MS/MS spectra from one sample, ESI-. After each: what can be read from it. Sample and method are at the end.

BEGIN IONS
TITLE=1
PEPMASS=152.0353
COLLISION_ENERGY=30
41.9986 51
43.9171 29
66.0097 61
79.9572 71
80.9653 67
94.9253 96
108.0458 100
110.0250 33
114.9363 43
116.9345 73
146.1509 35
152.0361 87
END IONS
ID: C7H6NO3-; most likely C7H7NO3 as [M-H]-. No structure assigned. The spectrum may be mixed. Observed at 1.9 min.

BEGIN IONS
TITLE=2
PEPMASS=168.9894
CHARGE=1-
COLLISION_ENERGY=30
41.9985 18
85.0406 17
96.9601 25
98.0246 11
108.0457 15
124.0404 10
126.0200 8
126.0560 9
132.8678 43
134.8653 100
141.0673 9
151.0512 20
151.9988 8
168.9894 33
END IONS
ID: Formula: undetermined. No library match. Observed at 1.9 min.

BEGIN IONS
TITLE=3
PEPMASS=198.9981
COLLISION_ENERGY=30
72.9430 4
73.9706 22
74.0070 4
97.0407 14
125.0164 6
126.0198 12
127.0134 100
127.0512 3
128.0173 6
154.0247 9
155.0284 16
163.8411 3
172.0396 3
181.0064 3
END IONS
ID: The ion is C9H6ClO3-. The selected precursor is its M+2 isotope peak. Observed at 1.9 min.

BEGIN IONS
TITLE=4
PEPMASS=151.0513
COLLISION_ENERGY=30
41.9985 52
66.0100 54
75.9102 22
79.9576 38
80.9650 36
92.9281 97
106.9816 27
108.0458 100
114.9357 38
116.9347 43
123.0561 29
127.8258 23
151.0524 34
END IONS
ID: C7H7N2O2-; most likely C7H8N2O2 as [M-H]-. No structure assigned. Much of the strong signal is not assigned to this ion. Observed at 1.9 min.

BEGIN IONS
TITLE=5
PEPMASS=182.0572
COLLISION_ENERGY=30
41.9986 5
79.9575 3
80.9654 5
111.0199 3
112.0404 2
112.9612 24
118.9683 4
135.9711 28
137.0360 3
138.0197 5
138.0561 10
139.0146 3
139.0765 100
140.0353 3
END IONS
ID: Ion formula probably C7H8N3O3-. This ion alone may not settle the call. Much of the strong signal is not assigned to this ion. The spectrum may be mixed. Observed at 1.9 min.

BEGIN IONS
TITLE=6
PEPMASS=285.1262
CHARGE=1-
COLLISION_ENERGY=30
57.9757 3
78.9591 100 O3P-
80.0506 4
202.0788 44
203.0862 21
285.1249 7 C14H22O4P- (precursor)
END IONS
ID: Ion formula probably C14H22O4P-. Likely class: Organic phosphoric acids and derivatives. (p = 0.64). Observed at 1.9 min.
Structure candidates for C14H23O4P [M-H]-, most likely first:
- (2,4-ditert-butylphenyl) dihydrogen phosphate, CC(C)(C)c1ccc(OP(=O)(O)O)c(C(C)(C)C)c1, p=15%
- (4-octylphenyl) dihydrogen phosphate, CCCCCCCCc1ccc(OP(=O)(O)O)cc1, p=4%
- not listed, p=81%

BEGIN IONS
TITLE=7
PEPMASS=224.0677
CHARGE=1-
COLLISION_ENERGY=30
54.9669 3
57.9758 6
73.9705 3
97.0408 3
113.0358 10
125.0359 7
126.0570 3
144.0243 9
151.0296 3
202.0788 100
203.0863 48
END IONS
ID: Ion formula probably C9H10N3O4-. This ion alone may not settle the call. Much of the strong signal is not assigned to this ion. Observed at 1.9 min.

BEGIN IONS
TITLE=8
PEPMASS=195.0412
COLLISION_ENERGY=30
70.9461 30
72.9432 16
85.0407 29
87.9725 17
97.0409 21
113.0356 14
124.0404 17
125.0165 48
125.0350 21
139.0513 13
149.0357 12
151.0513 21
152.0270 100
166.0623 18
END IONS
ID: Ion formula probably C8H7N2O4-. This ion alone may not settle the call. Much of the strong signal is not assigned to this ion. Observed at 1.9 min.

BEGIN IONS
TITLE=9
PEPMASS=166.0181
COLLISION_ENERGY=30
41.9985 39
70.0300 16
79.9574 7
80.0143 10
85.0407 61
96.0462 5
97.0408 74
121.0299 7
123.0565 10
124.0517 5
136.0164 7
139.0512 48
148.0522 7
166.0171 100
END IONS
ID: Ion formula probably C4H8NO4S-. The spectrum may be mixed. Observed at 1.9 min.

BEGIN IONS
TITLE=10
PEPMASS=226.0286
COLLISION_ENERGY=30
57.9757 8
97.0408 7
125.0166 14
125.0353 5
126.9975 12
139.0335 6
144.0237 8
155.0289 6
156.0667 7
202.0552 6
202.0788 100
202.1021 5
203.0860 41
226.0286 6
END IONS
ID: C10H9ClNO3-; most likely C10H10ClNO3 as [M-H]-. No structure assigned. Much of the strong signal is not assigned to this ion. Observed at 1.9 min.

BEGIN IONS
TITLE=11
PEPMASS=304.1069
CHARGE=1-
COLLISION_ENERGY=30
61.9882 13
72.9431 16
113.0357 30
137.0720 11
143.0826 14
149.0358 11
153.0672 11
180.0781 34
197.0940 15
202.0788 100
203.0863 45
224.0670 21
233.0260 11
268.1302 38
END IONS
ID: Losses from the precursor: HCl to 268.1302. By mass alone: 153.0672 C7H9N2O2-, 143.0826 C6H11N2O2-, 137.0720 C7H9N2O-, 113.0357 C4H5N2O2-. Formula: undetermined. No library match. Observed at 1.9 min.

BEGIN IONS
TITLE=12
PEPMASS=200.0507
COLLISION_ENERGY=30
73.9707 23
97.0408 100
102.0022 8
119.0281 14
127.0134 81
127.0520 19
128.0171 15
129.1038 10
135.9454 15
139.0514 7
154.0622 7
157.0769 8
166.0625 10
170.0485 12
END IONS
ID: By mass alone: 154.0622 C6H8N3O2-, 139.0514 C6H7N2O2-, 97.0408 C4H5N2O-. Formula: undetermined. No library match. Observed at 1.9 min.

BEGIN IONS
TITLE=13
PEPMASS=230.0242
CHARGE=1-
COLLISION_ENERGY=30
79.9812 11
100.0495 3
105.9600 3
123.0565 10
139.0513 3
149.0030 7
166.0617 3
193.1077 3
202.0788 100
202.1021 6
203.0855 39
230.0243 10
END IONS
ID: The ion is C7H8N3O4S-. Much of the strong signal is not assigned to this ion. Observed at 1.9 min.

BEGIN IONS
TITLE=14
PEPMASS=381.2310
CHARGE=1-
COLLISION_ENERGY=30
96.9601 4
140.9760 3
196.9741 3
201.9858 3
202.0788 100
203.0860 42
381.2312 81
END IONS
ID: Formula candidates: C20H34N2O3P- 0.15. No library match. Observed at 1.9 min.

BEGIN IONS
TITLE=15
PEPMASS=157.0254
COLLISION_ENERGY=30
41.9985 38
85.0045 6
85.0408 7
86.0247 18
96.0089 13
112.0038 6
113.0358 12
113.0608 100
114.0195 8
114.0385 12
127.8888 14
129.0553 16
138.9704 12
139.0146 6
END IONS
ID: By mass alone: 139.0146 C5H3N2O3-, 114.0195 C4H4NO3-, 113.0358 C4H5N2O2-, 112.0038 C4H2NO3-, 96.0089 C4H2NO2-, 86.0247 C3H4NO2-, 85.0408 C3H5N2O-. Formula: undetermined. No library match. The spectrum may be mixed. Observed at 1.9 min.

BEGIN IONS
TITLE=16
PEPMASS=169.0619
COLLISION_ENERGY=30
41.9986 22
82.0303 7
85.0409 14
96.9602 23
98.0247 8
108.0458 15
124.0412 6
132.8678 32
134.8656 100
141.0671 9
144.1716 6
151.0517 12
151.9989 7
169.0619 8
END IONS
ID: Ion formula probably C7H9N2O3-. Much of the strong signal is not assigned to this ion. The spectrum may be mixed. Observed at 1.9 min.

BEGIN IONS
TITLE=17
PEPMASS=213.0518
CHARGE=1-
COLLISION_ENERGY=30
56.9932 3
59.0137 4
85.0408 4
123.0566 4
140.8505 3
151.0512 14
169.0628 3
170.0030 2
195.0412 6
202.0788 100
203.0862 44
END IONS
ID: The ion is C8H9N2O5-. This scan alone may not settle the call. Much of the strong signal is not assigned to this ion. Observed at 1.9 min.

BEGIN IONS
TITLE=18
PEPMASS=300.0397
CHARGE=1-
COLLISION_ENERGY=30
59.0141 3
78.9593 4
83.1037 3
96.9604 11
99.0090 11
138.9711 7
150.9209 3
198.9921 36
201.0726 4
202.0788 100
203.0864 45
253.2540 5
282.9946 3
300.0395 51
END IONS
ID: The ion is C8H14NO9S-. Much of the strong signal is not assigned to this ion. The spectrum may be mixed. Observed at 1.9 min.

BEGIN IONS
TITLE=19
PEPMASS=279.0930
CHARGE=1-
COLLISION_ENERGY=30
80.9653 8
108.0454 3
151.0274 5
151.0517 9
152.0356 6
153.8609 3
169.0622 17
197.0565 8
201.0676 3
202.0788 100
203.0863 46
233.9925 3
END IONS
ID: Formula candidates: C20H11N2- 0.19. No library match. Observed at 1.9 min.

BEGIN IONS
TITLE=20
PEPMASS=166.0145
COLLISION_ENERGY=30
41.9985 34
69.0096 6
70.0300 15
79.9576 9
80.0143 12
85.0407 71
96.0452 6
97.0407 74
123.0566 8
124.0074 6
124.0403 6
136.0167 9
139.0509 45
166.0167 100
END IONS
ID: By mass alone: 80.0143 C4H2NO-. Formula: undetermined. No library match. The spectrum may be mixed. Observed at 1.9 min.

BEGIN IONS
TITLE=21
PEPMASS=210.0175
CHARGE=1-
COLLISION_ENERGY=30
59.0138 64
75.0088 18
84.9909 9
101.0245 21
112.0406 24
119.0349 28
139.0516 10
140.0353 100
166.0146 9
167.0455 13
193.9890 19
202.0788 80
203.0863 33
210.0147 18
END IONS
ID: Losses from the precursor: H3PO4 to 112.0406. By mass alone: 119.0349 C4H7O4-, 112.0406 C5H6NO2-, 101.0245 C4H5O3-, 75.0088 C2H3O3-, 59.0138 C2H3O2-. Formula: undetermined. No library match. Observed at 1.9 min.

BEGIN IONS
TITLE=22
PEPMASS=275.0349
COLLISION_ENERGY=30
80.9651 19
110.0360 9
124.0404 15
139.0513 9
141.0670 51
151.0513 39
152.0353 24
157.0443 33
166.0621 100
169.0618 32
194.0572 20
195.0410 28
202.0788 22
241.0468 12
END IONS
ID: Losses from the precursor: H2S to 241.0468. By mass alone: 169.0618 C7H9N2O3-, 141.0670 C6H9N2O2-, 139.0513 C6H7N2O2-, 124.0404 C6H6NO2-, 110.0360 C4H4N3O-. Formula: undetermined. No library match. Observed at 1.9 min.

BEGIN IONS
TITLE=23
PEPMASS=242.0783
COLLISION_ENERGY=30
101.0357 14 C3H5N2O2- (C6H7NO3 lost)
108.0455 23 C6H6NO- (C3H6N2O4 lost)
123.0564 20 C6H7N2O- (C3H5NO4 lost)
124.0405 43 C6H6NO2- (C3H6N2O3 lost)
126.0562 26 C6H8NO2- (C3H4N2O3 lost)
141.0670 100 C6H9N2O2- (C3H3NO3 lost)
142.0708 19
151.0514 65 C7H7N2O2- (C2H5NO3 lost)
152.0357 40 C7H6NO3- (C2H6N2O2 lost)
169.0619 34 C7H9N2O3- (C2H3NO2 lost)
195.0413 26 C8H7N2O4- (CH5NO lost)
198.1136 63
202.0788 31
203.0862 16
END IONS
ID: Ion formula probably C9H12N3O5-. (p = 0.82) The spectrum may be mixed. Observed at 1.9 min.

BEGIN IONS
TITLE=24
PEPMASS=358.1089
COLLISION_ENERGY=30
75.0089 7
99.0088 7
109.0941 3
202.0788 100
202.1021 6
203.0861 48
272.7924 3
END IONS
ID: Formula candidates: C22H16NO4- 0.85. If right, neutral C22H17NO4, [M-H]-. Under C22H16NO4-: main product ions: 99.0088 C4H3O3-, 75.0089 C2H3O3-. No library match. Observed at 1.9 min.

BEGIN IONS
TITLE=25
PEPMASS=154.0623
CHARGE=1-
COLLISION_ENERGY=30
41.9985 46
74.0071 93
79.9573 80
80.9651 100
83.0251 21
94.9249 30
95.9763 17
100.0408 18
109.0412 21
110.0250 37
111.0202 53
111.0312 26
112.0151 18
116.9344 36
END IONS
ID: The ion is C6H8N3O2-. The spectrum may be mixed. Observed at 1.9 min.

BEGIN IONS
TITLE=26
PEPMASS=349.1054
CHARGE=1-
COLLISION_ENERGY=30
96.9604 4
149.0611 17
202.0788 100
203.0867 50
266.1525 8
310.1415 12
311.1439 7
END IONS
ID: Formula candidates: C19H16F3O3- 0.32. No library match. Observed at 1.9 min.

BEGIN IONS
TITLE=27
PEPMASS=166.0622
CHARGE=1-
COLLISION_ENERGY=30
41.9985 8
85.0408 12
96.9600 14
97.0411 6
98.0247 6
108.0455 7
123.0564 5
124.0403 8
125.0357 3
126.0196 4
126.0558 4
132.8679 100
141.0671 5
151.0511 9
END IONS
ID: The ion is C7H8N3O2-. This scan alone may not settle the call. Much of the strong signal is not assigned to this ion. Observed at 1.9 min.

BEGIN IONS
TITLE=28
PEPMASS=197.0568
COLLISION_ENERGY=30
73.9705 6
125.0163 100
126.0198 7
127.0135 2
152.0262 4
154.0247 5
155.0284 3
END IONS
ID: Ion formula probably C8H9N2O4-. This ion alone may not settle the call. Much of the strong signal is not assigned to this ion. The spectrum may be mixed. Observed at 1.9 min.

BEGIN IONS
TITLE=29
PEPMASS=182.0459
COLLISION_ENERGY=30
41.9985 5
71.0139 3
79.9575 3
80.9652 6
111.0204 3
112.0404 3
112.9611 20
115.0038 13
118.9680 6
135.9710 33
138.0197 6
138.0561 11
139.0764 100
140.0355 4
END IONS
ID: Ion formula probably C8H8NO4-. Much of the strong signal is not assigned to this ion. The spectrum may be mixed. Observed at 1.9 min.

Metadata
MS platform: Thermo Orbitrap Exploris 120
Preparation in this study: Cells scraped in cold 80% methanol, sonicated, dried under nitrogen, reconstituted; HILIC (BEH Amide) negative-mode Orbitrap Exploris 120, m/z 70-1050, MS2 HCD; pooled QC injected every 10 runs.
Study design: Untargeted metabolomics of wild-type and CRISPR TIGAR-knockout HT-29 Cl.16E goblet-like colon cells grown in bicarbonate-free DMEM with dialyzed serum. The design compares knockout with wild type, three biological replicates each, to see effects on the pentose phosphate pathway.
Run type: pooled QC
This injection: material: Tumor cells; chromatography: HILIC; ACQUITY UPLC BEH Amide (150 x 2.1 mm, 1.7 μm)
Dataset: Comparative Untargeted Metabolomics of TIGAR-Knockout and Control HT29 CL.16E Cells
